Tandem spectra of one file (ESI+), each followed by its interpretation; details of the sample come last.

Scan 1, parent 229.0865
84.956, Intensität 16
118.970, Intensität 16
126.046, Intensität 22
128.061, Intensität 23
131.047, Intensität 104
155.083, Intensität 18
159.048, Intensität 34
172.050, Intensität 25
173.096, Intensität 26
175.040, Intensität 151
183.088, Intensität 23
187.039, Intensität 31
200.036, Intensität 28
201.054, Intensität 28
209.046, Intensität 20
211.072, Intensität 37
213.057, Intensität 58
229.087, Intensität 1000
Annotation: Ion formula C14H13O3+; adduct and structure open. It comes off at 650 s.

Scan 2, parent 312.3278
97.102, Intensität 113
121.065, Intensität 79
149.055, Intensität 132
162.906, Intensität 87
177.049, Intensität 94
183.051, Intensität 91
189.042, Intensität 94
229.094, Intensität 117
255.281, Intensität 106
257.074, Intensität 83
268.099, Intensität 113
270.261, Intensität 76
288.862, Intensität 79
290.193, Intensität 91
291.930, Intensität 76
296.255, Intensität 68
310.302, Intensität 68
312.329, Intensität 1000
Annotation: Best ion formula, uncertain: C20H42NO+. This scan alone may not settle the call. It comes off at 653 s.

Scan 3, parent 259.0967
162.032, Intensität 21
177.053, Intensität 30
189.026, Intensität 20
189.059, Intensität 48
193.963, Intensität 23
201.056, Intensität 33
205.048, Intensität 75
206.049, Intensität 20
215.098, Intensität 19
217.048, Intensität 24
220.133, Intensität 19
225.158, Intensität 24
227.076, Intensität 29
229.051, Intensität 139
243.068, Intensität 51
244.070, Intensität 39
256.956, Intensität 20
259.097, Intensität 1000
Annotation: Ion formula C15H15O4+; adduct and structure open. It comes off at 654 s.

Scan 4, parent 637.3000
407.224, Intensität 108
422.247, Intensität 69
459.216, Intensität 71
459.253, Intensität 49
461.194, Intensität 52
475.215, Intensität 59
475.243, Intensität 44 <C32H31N2O2+>
476.220, Intensität 67
489.232, Intensität 46
500.217, Intensität 38 <C29H30N3O5+>
503.239, Intensität 73
514.226, Intensität 37 <C31H32NO6+>
559.272, Intensität 341 <C35H35N4O3+ loss of C2H6O3>
560.269, Intensität 167
587.262, Intensität 146 <C36H35N4O4+ loss of CH6O2>
619.299, Intensität 218
620.291, Intensität 130
637.305, Intensität 1000 <precursor>
Annotation: Best ion formula, uncertain: C37H41N4O6+. This scan alone may not settle the call. It comes off at 657 s.

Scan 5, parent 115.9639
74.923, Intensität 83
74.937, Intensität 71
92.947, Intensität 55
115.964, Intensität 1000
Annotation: Likely inorganic or metal-containing ion. This scan alone may not settle the call. It comes off at 657 s.

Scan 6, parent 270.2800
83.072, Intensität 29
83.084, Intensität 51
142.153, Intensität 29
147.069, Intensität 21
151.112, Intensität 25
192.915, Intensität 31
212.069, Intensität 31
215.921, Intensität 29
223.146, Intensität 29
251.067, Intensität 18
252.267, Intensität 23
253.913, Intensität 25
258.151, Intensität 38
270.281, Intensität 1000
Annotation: Best ion formula, uncertain: C17H36NO+. This scan alone may not settle the call. It comes off at 657 s.

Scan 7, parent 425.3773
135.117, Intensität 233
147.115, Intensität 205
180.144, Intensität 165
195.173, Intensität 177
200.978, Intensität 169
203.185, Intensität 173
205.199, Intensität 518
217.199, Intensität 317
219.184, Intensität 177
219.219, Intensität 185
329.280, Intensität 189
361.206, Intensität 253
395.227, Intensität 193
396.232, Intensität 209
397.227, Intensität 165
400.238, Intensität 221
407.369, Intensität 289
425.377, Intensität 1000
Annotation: Best ion formula, uncertain: C30H49O+. Much of the strong signal is not assigned to this ion. It comes off at 662 s.

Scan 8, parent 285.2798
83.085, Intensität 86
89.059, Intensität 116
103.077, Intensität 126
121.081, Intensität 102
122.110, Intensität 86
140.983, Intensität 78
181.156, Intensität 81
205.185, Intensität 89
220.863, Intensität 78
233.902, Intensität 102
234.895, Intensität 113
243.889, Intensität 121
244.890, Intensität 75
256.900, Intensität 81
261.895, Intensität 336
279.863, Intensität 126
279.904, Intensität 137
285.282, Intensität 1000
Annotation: Best ion formula, uncertain: C18H37O2+. This scan alone may not settle the call. It comes off at 664 s.

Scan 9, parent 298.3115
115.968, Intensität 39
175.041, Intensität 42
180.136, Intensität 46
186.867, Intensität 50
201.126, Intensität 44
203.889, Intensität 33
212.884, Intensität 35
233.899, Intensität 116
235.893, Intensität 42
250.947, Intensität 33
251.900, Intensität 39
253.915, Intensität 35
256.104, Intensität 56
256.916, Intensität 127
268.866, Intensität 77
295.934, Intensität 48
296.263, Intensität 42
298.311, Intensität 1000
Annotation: Ion formula C19H40NO+; adduct and structure open. This scan alone may not settle the call. It comes off at 665 s.

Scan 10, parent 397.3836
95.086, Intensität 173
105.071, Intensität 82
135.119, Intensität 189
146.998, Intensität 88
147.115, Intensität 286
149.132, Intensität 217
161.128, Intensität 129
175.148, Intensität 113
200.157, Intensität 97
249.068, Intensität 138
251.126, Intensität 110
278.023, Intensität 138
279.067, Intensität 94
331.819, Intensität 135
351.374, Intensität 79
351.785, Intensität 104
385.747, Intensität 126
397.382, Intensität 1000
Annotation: Best ion formula, uncertain: C29H49+. This scan alone may not settle the call. It comes off at 671 s.

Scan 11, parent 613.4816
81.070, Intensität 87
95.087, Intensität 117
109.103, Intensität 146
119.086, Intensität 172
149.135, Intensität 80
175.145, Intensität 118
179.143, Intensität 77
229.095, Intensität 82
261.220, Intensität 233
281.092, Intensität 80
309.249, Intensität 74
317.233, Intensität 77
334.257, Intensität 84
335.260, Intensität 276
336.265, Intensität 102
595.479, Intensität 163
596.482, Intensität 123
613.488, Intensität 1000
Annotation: C39H65O5+; most likely C39H64O5 as [M+H]+. No structure assigned. It comes off at 674 s.

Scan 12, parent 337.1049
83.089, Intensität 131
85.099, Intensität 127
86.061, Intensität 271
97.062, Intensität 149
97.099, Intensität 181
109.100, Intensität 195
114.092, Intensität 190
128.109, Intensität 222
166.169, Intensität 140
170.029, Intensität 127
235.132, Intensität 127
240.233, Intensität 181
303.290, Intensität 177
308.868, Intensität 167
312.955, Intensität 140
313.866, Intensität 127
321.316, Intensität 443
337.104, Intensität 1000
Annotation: Best ion formula, uncertain: C18H18NaO5+. The call may need more than this one scan. Much of the strong signal is not assigned to this ion. It comes off at 679 s.

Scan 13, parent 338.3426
81.070, Intensität 31 <C6H9+>
83.086, Intensität 71 <C6H11+>
93.070, Intensität 31 <C7H9+>
95.085, Intensität 24 <C7H11+>
97.100, Intensität 55 <C7H13+>
100.075, Intensität 36 <C5H10NO+>
109.099, Intensität 30
114.091, Intensität 48 <C6H12NO+>
128.108, Intensität 29 <C7H14NO+>
135.117, Intensität 36 <C10H15+>
142.122, Intensität 40 <C8H16NO+>
163.151, Intensität 40
177.165, Intensität 25 <C13H21+>
198.183, Intensität 24
303.306, Intensität 68 <C22H39+ loss of H2O + NH3>
321.318, Intensität 135 <C22H41O+ loss of NH3>
322.319, Intensität 34
338.345, Intensität 1000 <precursor>
Annotation: A weak lead: FA 22:1 amide, C22H43NO, [M+H]+. It comes off at 679 s.

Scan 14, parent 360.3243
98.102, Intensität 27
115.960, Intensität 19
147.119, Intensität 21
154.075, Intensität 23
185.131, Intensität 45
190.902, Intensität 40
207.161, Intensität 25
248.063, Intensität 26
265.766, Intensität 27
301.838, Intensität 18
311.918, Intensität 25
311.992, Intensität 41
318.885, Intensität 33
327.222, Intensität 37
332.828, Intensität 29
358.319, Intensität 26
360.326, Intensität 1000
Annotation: Best ion formula, uncertain: C22H43NNaO+. Another ion of the same compound would help confirm this. It comes off at 681 s.

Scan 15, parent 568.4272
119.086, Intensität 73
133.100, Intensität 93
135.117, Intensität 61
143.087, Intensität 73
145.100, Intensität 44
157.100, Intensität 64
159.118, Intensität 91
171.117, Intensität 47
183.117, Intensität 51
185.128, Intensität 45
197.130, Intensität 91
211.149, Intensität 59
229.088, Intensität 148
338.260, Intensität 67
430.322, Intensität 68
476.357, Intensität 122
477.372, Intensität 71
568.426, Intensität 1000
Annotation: By mass alone: 159.118 C12H15+, 143.087 C11H11+, 135.117 C10H15+. It comes off at 682 s.

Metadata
Organism or sample type: Citrus sinensis
Mass spectrometer: maXis 4G
Preparation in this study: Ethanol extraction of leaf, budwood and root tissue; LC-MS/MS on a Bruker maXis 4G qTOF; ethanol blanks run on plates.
Setting: orchard grove
Extract: ethanol
Disease rating: 4
Material: Budwood
Genotype: rootstock Sour Orange
Health: Sick
Strain: Parson Brown scion
Data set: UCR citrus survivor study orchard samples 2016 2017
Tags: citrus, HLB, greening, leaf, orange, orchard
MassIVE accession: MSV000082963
